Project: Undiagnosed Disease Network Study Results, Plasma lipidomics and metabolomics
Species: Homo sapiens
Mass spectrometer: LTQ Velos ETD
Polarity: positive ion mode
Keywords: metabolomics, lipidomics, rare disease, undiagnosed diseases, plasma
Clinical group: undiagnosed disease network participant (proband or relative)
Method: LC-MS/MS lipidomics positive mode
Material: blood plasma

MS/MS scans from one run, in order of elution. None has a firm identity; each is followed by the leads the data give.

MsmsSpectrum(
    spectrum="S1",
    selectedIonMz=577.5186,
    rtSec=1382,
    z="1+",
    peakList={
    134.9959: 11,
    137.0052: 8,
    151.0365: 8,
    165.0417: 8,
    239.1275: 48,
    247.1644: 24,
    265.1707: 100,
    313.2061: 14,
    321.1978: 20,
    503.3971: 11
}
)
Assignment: The ion is C37H69O4+. This scan alone may not settle the call. Some main peaks are unassigned, so the spectrum may be mixed.

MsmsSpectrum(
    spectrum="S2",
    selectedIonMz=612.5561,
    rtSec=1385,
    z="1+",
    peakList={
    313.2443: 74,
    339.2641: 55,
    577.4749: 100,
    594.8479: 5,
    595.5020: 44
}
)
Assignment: The ion is C37H74NO5+. This scan alone may not settle the call. Some main peaks are unassigned, so the spectrum may be mixed.

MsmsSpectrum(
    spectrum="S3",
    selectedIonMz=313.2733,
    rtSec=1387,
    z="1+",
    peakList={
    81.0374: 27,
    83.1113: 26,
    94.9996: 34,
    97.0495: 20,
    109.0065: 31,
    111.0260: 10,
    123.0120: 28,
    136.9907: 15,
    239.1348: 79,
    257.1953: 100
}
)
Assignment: The ion is C19H37O3+. This scan alone may not settle the call. Some main peaks are unassigned, so the spectrum may be mixed.

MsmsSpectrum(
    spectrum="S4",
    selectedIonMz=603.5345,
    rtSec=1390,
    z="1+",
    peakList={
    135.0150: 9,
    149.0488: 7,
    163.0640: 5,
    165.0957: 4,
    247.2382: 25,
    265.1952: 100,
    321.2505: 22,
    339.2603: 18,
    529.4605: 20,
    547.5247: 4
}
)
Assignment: Tentative composition C39H71O4+. Confidence 0.66.
Peaks:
- 265.1952 C20H25+
- 529.4605 C35H61O3+ (C4H10O lost)

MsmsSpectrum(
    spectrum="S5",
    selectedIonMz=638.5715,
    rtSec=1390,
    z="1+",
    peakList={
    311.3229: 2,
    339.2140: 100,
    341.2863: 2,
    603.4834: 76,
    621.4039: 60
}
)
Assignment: The ion is C39H76NO5+. This scan alone may not settle the call. Some main peaks are unassigned, so the spectrum may be mixed.

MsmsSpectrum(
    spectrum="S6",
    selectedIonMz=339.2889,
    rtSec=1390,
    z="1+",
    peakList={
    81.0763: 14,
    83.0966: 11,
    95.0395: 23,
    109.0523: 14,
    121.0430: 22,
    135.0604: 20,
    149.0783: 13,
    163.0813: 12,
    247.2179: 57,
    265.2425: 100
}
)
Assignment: The ion is C21H39O3+. This scan alone may not settle the call. Some main peaks are unassigned, so the spectrum may be mixed.

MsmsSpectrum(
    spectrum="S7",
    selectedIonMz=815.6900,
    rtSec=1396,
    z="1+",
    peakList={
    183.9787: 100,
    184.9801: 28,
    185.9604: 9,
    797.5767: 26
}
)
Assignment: A weak lead: SM 42:2;O2, C47H93N2O6P, [M+H]+. What was isolated is the M+2 isotope of that ion. Confidence 0.51.

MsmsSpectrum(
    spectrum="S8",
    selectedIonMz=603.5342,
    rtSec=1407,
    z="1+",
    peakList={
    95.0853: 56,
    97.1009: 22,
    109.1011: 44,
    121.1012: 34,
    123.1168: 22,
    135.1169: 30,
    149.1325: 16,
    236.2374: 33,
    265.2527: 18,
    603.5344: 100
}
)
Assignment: Ion C39H71O4+, likely [M+H-H2O]+ of C39H72O5; structure open. Confidence 0.87.
Peaks:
- 95.0853 C7H11+
- 97.1009 C7H13+
- 109.1011 C8H13+
- 121.1012 C9H13+
- 123.1168 C9H15+
- 135.1169 C10H15+
- 149.1325 C11H17+
- 265.2527 C18H33O+
- 603.5344 C39H71O4+ (precursor)

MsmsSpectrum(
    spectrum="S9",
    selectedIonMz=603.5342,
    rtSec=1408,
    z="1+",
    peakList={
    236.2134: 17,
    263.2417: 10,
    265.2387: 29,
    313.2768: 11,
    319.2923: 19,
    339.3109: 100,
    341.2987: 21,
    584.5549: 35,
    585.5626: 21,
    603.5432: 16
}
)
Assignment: Tentative composition C39H71O4+. This scan alone may not settle the call. Some main peaks are unassigned, so the spectrum may be mixed.

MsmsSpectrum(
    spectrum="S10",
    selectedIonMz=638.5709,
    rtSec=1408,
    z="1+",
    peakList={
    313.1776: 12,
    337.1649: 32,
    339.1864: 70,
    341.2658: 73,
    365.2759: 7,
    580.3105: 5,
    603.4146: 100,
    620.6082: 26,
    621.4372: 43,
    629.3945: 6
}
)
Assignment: The ion is C39H76NO5+. This scan alone may not settle the call. Some main peaks are unassigned, so the spectrum may be mixed.

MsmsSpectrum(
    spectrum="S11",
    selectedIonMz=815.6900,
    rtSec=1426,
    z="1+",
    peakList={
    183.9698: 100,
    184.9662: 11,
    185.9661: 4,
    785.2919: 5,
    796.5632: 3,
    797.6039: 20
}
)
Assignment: Tentative composition C47H94N2O6P+. What was isolated is the M+2 isotope of that ion.

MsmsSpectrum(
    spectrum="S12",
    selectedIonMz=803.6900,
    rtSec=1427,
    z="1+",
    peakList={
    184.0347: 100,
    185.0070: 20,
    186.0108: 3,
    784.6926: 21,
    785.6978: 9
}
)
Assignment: Tentative composition C46H94N2O6P+. What was isolated is the M+2 isotope of that ion.

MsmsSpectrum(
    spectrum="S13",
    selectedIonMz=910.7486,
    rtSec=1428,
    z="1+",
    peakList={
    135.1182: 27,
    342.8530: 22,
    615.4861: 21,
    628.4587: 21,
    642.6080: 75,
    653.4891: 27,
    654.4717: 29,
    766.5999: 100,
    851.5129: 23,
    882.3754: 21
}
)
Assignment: Tentative composition C57H100NO7+. Confidence 0.52.
Peaks:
- 615.4861 C38H65NO5+•
- 628.4587 C38H62NO6+
- 642.6080 C47H78+•
- 654.4717 C40H64NO6+
- 766.5999 C48H80NO6+ (C9H20O lost)

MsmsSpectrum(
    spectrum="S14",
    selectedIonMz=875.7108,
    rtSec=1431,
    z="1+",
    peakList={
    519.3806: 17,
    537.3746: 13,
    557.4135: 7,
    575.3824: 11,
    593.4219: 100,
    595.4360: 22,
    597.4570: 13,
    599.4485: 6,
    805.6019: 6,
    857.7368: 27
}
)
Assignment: Tentative composition C57H95O6+.
Peaks:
- 593.4219 C38H57O5+
- 595.4360 C38H59O5+

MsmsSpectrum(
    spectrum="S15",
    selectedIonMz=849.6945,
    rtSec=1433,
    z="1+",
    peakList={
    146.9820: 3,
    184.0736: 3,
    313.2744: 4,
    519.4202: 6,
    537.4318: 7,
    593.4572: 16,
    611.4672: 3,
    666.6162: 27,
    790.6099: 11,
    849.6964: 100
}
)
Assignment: Not annotated.

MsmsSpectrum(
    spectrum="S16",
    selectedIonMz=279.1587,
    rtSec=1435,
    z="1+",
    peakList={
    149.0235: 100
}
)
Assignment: Ion C16H23O4+, likely [M+H]+ of C16H22O4; structure open. This scan alone may not settle the call. Confidence 0.72.
Peaks:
- 149.0235 C8H5O3+ (C8H18O lost)
Ranked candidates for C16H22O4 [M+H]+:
- Dibutyl phthalate, CCCCOC(=O)c1ccccc1C(=O)OCCCC (25%)
- Diisobutyl phthalate, CC(C)COC(=O)c1ccccc1C(=O)OCC(C)C (7%)
- Octyl hydrogen phthalate, CCCCCCCCOC(=O)c1ccccc1C(=O)O (6%)
- none of these (62%)

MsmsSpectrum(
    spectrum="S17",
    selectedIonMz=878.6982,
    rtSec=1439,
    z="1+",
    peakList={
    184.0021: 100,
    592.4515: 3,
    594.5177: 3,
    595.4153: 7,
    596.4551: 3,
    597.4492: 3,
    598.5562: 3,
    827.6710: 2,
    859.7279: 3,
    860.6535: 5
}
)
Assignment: Likely the lipid PC O-44:5 (C52H96NO7P, [M+H]+). This scan alone may not settle the call. Confidence 0.75.

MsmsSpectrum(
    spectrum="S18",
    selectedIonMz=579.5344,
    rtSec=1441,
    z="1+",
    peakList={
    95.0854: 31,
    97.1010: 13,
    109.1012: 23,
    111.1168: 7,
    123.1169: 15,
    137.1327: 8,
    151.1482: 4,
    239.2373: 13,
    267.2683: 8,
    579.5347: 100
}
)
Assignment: Tentative composition C37H71O4+.
Peaks:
- 95.0854 C7H11+
- 97.1010 C7H13+
- 109.1012 C8H13+
- 111.1168 C8H15+
- 123.1169 C9H15+
- 137.1327 C10H17+
- 151.1482 C11H19+
- 239.2373 C16H31O+
- 267.2683 C18H35O+
- 579.5347 C37H71O4+ (precursor)

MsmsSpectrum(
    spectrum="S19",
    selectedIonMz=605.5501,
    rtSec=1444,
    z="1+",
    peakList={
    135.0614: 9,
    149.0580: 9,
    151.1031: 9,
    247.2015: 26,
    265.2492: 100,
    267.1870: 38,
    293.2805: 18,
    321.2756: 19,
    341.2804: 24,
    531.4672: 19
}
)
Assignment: The ion is C39H73O4+. This scan alone may not settle the call. Some main peaks are unassigned, so the spectrum may be mixed.

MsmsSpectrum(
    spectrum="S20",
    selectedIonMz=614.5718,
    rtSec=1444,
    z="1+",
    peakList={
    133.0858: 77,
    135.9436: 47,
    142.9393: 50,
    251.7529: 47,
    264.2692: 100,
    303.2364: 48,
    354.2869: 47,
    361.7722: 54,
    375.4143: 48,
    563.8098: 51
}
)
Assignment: Tentative composition C37H76NO5+.

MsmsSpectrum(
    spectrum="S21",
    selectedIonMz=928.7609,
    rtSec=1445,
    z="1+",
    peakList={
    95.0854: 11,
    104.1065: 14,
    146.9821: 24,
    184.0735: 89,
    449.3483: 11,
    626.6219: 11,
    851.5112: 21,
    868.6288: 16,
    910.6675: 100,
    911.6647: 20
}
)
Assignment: Low-mass fragments fit 104.1065 C5H14NO+, 95.0854 C7H11+.

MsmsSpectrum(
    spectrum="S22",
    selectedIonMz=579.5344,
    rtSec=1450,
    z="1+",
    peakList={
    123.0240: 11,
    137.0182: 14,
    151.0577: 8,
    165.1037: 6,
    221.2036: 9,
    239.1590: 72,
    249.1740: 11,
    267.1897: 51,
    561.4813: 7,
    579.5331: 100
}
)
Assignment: The ion is C37H71O4+. This scan alone may not settle the call. Some main peaks are unassigned, so the spectrum may be mixed.

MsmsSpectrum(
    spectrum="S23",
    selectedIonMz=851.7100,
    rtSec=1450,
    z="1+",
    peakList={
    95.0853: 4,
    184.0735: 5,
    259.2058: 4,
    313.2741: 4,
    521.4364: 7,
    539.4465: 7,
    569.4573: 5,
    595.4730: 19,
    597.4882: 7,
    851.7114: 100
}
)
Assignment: The ion is C55H95O6+. Confidence 0.91.
Peaks:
- 95.0853 C7H11+
- 184.0735 C9H12O4+•
- 259.2058 C18H27O+
- 313.2741 C19H37O3+
- 521.4364 C36H57O2+
- 539.4465 C36H59O3+
- 569.4573 C37H61O4+
- 595.4730 C39H63O4+
- 597.4882 C39H65O4+
- 851.7114 C55H95O6+ (precursor)

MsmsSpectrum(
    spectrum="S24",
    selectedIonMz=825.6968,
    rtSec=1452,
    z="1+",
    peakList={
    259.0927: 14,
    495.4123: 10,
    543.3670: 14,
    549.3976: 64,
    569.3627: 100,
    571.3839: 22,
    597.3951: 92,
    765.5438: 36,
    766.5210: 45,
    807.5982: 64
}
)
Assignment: Tentative composition C53H93O6+. This scan alone may not settle the call. Some main peaks are unassigned, so the spectrum may be mixed.

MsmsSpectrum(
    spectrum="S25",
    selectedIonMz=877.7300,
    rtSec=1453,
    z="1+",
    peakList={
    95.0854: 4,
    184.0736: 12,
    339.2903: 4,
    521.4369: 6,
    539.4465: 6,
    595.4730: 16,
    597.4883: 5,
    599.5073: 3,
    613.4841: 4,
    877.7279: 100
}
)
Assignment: Low-mass fragments fit 95.0854 C7H11+.

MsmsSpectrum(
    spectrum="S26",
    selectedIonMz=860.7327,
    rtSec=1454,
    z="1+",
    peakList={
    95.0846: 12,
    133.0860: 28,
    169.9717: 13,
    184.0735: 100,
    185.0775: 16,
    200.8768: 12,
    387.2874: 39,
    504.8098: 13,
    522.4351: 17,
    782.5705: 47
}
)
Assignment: Low-mass fragments fit 133.0860 C6H13O3+. Often a marker: 133.0860 (polyethylene glycol unit); isomers are possible.

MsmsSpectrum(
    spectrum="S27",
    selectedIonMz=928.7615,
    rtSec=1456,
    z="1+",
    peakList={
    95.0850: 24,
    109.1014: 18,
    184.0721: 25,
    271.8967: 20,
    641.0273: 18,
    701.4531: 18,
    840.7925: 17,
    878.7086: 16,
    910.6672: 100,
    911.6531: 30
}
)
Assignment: Low-mass fragments fit 109.1014 C8H13+, 95.0850 C7H11+.

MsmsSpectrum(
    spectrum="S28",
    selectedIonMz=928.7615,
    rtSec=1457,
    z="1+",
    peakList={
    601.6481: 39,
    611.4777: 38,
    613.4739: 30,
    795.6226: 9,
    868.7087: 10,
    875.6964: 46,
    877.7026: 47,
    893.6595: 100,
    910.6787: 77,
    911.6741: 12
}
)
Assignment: Tentative composition C57H102NO8+. Another ion of the same compound would help confirm this. Some main peaks are unassigned, so the spectrum may be mixed.

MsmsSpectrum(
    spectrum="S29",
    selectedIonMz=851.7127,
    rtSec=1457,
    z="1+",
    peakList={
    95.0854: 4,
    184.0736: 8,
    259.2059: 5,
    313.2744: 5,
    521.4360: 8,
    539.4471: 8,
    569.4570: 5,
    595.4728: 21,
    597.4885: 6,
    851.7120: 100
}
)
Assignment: Low-mass fragments fit 95.0854 C7H11+.

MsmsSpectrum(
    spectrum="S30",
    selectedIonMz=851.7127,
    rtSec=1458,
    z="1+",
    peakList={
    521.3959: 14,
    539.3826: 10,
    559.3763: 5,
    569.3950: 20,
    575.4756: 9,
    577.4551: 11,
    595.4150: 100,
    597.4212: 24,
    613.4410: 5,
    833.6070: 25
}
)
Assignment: Tentative composition C55H95O6+. This scan alone may not settle the call. Some main peaks are unassigned, so the spectrum may be mixed.
